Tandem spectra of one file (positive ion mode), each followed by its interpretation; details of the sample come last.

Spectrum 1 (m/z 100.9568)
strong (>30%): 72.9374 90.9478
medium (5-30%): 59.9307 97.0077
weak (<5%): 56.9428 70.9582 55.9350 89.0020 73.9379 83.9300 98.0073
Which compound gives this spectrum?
Likely inorganic or metal-containing ion. Retention time: 744 s.

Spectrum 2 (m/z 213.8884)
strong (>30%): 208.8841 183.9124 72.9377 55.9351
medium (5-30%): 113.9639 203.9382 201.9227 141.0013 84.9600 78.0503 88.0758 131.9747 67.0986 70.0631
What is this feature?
Likely inorganic or metal-containing ion. Retention time: 744 s.

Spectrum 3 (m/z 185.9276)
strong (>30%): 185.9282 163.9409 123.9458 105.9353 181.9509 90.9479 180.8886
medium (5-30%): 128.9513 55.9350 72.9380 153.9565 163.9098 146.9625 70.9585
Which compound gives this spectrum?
Likely inorganic or metal-containing ion. Retention time: 745 s.

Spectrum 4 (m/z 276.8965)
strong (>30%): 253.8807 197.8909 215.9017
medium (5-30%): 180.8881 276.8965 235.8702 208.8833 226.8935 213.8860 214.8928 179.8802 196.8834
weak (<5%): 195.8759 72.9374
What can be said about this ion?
Likely inorganic or metal-containing ion. Retention time: 748 s.

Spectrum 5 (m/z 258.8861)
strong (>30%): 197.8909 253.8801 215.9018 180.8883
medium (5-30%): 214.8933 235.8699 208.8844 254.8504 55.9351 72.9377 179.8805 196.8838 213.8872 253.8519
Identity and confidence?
Likely inorganic or metal-containing ion. Retention time: 749 s.

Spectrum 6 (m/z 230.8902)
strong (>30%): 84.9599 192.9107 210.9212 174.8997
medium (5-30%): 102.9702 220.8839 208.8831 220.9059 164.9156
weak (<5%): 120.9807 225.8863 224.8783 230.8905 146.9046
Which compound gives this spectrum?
Likely inorganic or metal-containing ion. Retention time: 749 s.

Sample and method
Species: Mus musculus
MS platform: Q Exactive
This injection: sex: female; material: vagina; extract: methanol-water (1:1); method: C18 reverse phase, positive ESI, Q Exactive
Title: ABX 3D Mouse Plates 17-21
